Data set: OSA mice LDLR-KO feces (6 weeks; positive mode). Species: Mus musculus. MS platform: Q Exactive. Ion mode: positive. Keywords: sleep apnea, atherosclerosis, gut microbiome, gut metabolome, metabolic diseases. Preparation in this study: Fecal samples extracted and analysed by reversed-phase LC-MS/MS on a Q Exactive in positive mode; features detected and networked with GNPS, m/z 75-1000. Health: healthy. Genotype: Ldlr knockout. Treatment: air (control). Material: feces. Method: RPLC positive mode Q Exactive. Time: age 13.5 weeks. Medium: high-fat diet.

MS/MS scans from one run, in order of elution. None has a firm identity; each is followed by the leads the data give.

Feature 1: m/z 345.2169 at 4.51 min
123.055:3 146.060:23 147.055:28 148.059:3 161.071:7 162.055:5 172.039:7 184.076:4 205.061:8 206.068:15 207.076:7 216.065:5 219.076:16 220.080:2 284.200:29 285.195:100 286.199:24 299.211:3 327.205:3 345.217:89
Ion C20H29N2O3+, likely [M+H]+ of C20H28N2O3; structure open.
Peak assignments: 146.060: C9H8NO+ (C11H21NO2 lost) | 147.055: C8H7N2O+ (C12H22O2 lost) | 161.071: C9H9N2O+ (C11H20O2 lost) | 162.055: C9H8NO2+ (C11H21NO lost) | 172.039: C10H6NO2+ (C10H23NO lost) | 205.061: C10H9N2O3+ (C10H20 lost) | 206.068: C10H10N2O3+• | 207.076: C10H11N2O3+ (C10H18 lost) | 216.065: C12H10NO3+ (C8H19N lost) | 219.076: C11H11N2O3+ (C9H18 lost) | 284.200: C19H26NO+ (CH3NO2 lost) | 285.195: C18H25N2O+ (C2H4O2 lost) | 345.217: precursor

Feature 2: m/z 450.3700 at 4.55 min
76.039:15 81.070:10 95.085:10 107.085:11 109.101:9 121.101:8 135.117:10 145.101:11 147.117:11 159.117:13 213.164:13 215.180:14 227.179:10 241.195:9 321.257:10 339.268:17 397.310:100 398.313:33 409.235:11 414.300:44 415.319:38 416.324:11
Fragments with one fitting formula: 159.117 C12H15+, 147.117 C11H15+, 145.101 C11H13+, 135.117 C10H15+, 121.101 C9H13+, 109.101 C8H13+, 107.085 C8H11+, 95.085 C7H11+, 81.070 C6H9+, 76.039 C2H6NO2+.

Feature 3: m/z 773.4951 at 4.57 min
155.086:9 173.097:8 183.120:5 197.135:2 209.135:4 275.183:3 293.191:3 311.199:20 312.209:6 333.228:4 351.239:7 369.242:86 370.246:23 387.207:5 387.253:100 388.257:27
Ion formula probably C48H69O8+.
Peak assignments: 155.086: C12H11+ | 173.097: C12H13O+ | 311.199: C21H27O2+ | 351.239: C17H35O7+ | 369.242: C24H33O3+ | 387.253: C24H35O4+

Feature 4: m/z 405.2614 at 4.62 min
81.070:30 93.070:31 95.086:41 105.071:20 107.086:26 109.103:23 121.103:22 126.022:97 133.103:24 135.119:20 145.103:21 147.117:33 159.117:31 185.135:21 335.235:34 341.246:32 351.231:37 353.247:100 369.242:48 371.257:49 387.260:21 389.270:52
Ion formula probably C24H37O5+. A better scan would help confirm this.

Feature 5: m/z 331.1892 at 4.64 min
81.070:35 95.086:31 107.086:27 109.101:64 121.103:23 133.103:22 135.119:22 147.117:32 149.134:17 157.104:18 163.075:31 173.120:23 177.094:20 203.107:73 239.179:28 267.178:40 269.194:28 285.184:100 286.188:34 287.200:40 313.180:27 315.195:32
Precursor loses H2O to 313.180, CO2 to 287.200, CH2O2 to 285.184. Fragments with one fitting formula: 147.117 C11H15+, 109.101 C8H13+, 107.086 C8H11+, 95.086 C7H11+, 81.070 C6H9+. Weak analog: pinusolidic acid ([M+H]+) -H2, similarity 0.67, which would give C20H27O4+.

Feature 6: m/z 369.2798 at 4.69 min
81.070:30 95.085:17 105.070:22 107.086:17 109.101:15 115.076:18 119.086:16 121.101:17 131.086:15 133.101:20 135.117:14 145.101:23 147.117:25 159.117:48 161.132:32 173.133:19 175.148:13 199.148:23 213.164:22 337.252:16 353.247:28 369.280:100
Ion formula probably C25H37O2+. A better scan would help confirm this.
Peak assignments: 81.070: C6H9+ | 95.085: C7H11+ | 105.070: C8H9+ | 107.086: C8H11+ | 109.101: C8H13+ | 115.076: C6H11O2+ | 119.086: C9H11+ | 121.101: C9H13+ | 131.086: C10H11+ | 133.101: C10H13+ | 135.117: C10H15+ | 145.101: C11H13+ | 147.117: C11H15+ | 159.117: C12H15+ | 161.132: C12H17+ | 173.133: C13H17+ (C12H20O2 lost) | 175.148: C13H19+ (C12H18O2 lost) | 199.148: C15H19+ (C10H18O2 lost) | 213.164: C16H21+ (C9H16O2 lost) | 337.252: C24H33O+ (CH4O lost) | 353.247: C24H33O2+ (CH4 lost) | 369.280: precursor

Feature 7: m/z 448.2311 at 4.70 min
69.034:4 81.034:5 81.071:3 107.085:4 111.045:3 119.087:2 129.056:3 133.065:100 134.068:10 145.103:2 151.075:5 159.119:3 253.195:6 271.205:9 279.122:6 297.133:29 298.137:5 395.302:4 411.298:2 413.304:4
Ion C24H34NO7+, likely [M+NH4]+ of C24H30O7; structure open.
Peak assignments: 81.034: C5H5O+ | 133.065: C9H9O+ | 151.075: C9H11O2+ | 253.195: C19H25+ (C5H9NO7 lost) | 271.205: C19H27O+ (C5H7NO6 lost) | 279.122: C15H19O5+ (C9H15NO2 lost) | 297.133: C15H21O6+ (C9H13NO lost)

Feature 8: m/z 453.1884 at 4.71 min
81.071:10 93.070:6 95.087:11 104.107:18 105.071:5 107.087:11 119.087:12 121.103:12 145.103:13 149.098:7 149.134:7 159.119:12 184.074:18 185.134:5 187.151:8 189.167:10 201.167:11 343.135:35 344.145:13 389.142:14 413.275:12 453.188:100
Fragments with one fitting formula: 149.134 C11H17+, 105.071 C8H9+, 104.107 C5H14NO+, 95.087 C7H11+, 93.070 C7H9+, 81.071 C6H9+. Possible markers: 104.107 (choline).

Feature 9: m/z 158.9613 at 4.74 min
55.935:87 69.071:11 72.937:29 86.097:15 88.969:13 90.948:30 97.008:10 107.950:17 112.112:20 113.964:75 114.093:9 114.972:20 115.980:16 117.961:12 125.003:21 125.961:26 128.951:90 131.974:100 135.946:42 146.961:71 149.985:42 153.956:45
Likely inorganic or metal-containing ion.

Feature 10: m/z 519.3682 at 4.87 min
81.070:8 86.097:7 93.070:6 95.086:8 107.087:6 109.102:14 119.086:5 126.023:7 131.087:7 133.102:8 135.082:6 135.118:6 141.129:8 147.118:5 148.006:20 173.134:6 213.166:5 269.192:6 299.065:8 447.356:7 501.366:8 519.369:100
Fragments with one fitting formula: 147.118 C11H15+, 135.118 C10H15+, 135.082 C9H11O+, 133.102 C10H13+, 119.086 C9H11+, 109.102 C8H13+, 107.087 C8H11+, 95.086 C7H11+, 93.070 C7H9+, 86.097 C5H12N+, 81.070 C6H9+. Possible markers: 86.097 (leucine or isoleucine immonium).

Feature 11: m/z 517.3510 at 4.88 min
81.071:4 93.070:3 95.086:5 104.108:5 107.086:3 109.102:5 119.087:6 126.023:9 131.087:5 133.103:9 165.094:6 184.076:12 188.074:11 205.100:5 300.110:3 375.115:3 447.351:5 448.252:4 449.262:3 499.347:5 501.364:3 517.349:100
Fragments with one fitting formula: 119.087 C9H11+, 109.102 C8H13+, 107.086 C8H11+, 104.108 C5H14NO+, 95.086 C7H11+, 93.070 C7H9+, 81.071 C6H9+. Possible markers: 104.108 (choline).

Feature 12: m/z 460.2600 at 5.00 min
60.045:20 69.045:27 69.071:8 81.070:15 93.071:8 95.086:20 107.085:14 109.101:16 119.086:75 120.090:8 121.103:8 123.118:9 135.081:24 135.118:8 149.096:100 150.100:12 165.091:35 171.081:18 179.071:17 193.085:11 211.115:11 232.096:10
Fragments with one fitting formula: 119.086 C9H11+, 109.101 C8H13+, 107.085 C8H11+, 95.086 C7H11+, 93.071 C7H9+, 81.070 C6H9+, 69.071 C5H9+, 69.045 C3H5N2+, 60.045 C2H6NO+. Formula candidates: C28H34N3O3+, score 0.24.

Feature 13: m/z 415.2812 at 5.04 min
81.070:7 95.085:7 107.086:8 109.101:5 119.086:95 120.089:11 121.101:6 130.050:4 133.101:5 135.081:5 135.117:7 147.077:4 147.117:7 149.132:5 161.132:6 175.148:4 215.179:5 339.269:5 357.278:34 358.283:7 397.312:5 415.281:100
Tentatively Deoxycholic acid, CC(CCC(=O)O)C1CCC2C3CCC4CC(O)CCC4(C)C3CC(O)C12C (C24H40O4, [M+Na]+).
Peak assignments: 81.070: C6H9+ | 95.085: C7H11+ | 107.086: C8H11+ | 109.101: C8H13+ | 119.086: C9H11+ | 121.101: C9H13+ | 133.101: C10H13+ | 135.081: C9H11O+ | 135.117: C10H15+ | 147.117: C11H15+ | 149.132: C11H17+ | 161.132: C12H17+ | 175.148: C13H19+ | 215.179: C16H23+ | 415.281: precursor
Candidates for C24H40O4 [M+Na]+, with the chance of each: Deoxycholic acid, CC(CCC(=O)O)C1CCC2C3CCC4CC(O)CCC4(C)C3CC(O)C12C (0.64) | something else (0.36)

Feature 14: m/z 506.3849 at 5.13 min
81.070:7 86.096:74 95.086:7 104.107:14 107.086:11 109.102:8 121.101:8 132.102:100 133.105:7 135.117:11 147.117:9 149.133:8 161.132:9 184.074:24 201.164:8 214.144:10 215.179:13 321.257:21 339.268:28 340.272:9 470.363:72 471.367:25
[M+H]+ of C30H51NO5; probably leucinodeoxycholic acid, CC(C)CC(NC(=O)CCC(C)C1CCC2C3CCC4CC(O)CCC4(C)C3CC(O)C12C)C(=O)O or a near isomer. Likely class: Steroids and steroid derivatives.
Peak assignments: 81.070: C6H9+ | 86.096: C5H12N+ | 95.086: C7H11+ | 104.107: C5H14NO+ | 107.086: C8H11+ | 109.102: C8H13+ | 121.101: C9H13+ | 132.102: C6H14NO2+ | 135.117: C10H15+ | 147.117: C11H15+ | 149.133: C11H17+ | 161.132: C12H17+ | 184.074: C9H12O4+• | 201.164: C15H21+ | 214.144: C11H20NO3+ | 215.179: C16H23+ | 470.363: C30H48NO3+ (2 H2O lost)
Candidates for C30H51NO5 [M+H]+, with the chance of each: leucinodeoxycholic acid, CC(C)CC(NC(=O)CCC(C)C1CCC2C3CCC4CC(O)CCC4(C)C3CC(O)C12C)C(=O)O (0.74) | Ile-DCA, CCC(C)C(NC(=O)CCC(C)C1CCC2C3CCC4CC(O)CCC4(C)C3CC(O)C12C)C(=O)O (0.03) | something else (0.23)

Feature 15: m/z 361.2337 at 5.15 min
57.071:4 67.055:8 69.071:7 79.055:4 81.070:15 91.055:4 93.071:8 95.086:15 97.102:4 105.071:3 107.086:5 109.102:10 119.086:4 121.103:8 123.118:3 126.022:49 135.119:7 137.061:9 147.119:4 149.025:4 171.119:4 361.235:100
Ion formula probably C20H34NaO4+. This ion alone may not settle the call.

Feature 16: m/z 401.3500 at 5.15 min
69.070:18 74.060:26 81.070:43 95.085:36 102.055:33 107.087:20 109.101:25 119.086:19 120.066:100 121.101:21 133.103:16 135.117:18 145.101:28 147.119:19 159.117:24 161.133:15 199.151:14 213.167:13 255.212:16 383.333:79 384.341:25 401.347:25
Fragments with one fitting formula: 161.133 C12H17+, 159.117 C12H15+, 145.101 C11H13+, 135.117 C10H15+, 121.101 C9H13+, 120.066 C4H10NO3+, 119.086 C9H11+, 109.101 C8H13+, 107.087 C8H11+, 102.055 C4H8NO2+, 95.085 C7H11+, 81.070 C6H9+, 74.060 C3H8NO+, 69.070 C5H9+.

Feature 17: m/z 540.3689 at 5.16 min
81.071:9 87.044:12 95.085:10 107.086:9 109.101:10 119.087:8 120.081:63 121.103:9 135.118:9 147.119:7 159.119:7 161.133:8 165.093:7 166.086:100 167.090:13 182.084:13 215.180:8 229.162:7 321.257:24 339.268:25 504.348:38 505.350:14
[M+H]+ of C33H49NO5, probably Phe-DCA, CC(CCC(=O)NC(Cc1ccccc1)C(=O)O)C1CCC2C3CCC4CC(O)CCC4(C)C3CC(O)C12C.
Peak assignments: 81.071: C6H9+ | 87.044: C4H7O2+ | 95.085: C7H11+ | 107.086: C8H11+ | 109.101: C8H13+ | 120.081: C8H10N+ phenylalanine immonium | 161.133: C12H17+ | 166.086: C9H12NO2+ from *NC(Cc1ccccc1)C(=O)O | 215.180: C16H23+ | 321.257: C24H33+ | 339.268: C24H35O+ | 504.348: C33H46NO3+ (2 H2O lost)
Candidates for C33H49NO5 [M+H]+, with the chance of each: Phe-DCA, CC(CCC(=O)NC(Cc1ccccc1)C(=O)O)C1CCC2C3CCC4CC(O)CCC4(C)C3CC(O)C12C (0.70) | Phenylalanine conjugated chenodeoxycholic acid, CC(CCC(=O)NC(Cc1ccccc1)C(=O)O)C1CCC2C3C(O)CC4CC(O)CCC4(C)C3CCC12C (0.04) | something else (0.26)

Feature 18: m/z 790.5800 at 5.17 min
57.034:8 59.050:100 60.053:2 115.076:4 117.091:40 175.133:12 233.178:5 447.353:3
[M+NH4]+ of C39H80O14, probably CC(O)COC(C)COC(C)COC(C)COC(C)COC(C)COC(C)COC(C)COC(C)COC(C)COC(C)COC(C)COC(C)CO. Likely class: Organooxygen compounds.
Peak assignments: 57.034: C3H5O+ | 59.050: C3H7O+ | 115.076: C6H11O2+ | 117.091: C6H13O2+ | 175.133: C9H19O3+
Candidates for C39H80O14 [M+NH4]+, with the chance of each: CC(O)COC(C)COC(C)COC(C)COC(C)COC(C)COC(C)COC(C)COC(C)COC(C)COC(C)COC(C)COC(C)CO (0.78) | something else (0.22)

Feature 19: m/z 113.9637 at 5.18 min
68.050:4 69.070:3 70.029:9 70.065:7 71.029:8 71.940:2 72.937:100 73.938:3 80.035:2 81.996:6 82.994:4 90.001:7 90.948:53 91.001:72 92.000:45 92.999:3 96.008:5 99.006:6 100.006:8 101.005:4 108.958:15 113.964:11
Likely iron adduct ion: FeC2H4NO+.

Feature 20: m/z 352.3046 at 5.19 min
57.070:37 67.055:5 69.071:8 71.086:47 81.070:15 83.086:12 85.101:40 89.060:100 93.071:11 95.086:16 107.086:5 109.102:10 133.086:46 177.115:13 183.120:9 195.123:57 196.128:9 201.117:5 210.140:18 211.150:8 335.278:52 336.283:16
Tentatively 2-[2-[2-(2-decoxyethoxy)ethoxy]ethoxy]ethanol, CCCCCCCCCCOCCOCCOCCOCCO or a related isomer (C18H38O5, [M+NH4]+).
Peak assignments: 57.070: C4H9+ | 67.055: C5H7+ | 69.071: C5H9+ | 71.086: C5H11+ | 81.070: C6H9+ | 83.086: C6H11+ | 85.101: C6H13+ | 93.071: C7H9+ | 95.086: C7H11+ | 107.086: C8H11+ | 109.102: C8H13+ | 195.123: C8H19O5+ (C10H23N lost) | 335.278: C18H39O5+ (NH3 lost)
Candidates for C18H38O5 [M+NH4]+, with the chance of each: 2-[2-[2-(2-decoxyethoxy)ethoxy]ethoxy]ethanol, CCCCCCCCCCOCCOCCOCCOCCO (0.54) | 2-[2-[2-[2-(8-methylnonoxy)ethoxy]ethoxy]ethoxy]ethanol, CC(C)CCCCCCCOCCOCCOCCOCCO (0.08) | something else (0.38)

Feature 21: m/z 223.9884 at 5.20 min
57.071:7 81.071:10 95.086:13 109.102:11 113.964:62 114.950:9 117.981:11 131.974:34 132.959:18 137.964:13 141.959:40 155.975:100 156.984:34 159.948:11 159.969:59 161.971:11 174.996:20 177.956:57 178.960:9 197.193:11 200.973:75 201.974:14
Likely inorganic or metal-containing ion.

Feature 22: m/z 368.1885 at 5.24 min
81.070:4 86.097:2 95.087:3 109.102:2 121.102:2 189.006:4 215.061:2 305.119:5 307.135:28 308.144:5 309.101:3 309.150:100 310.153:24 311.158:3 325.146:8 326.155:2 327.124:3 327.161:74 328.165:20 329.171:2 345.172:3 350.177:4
Formula candidates: C19H30NO4S+, score 0.67. If right, neutral C19H29NO4S, [M+H]+. Under C19H30NO4S+: fragment formulas: 327.161 C17H27O4S+, 325.146 C17H25O4S+, 309.150 C17H25O3S+, 307.135 C17H23O3S+, 305.119 C17H21O3S+.
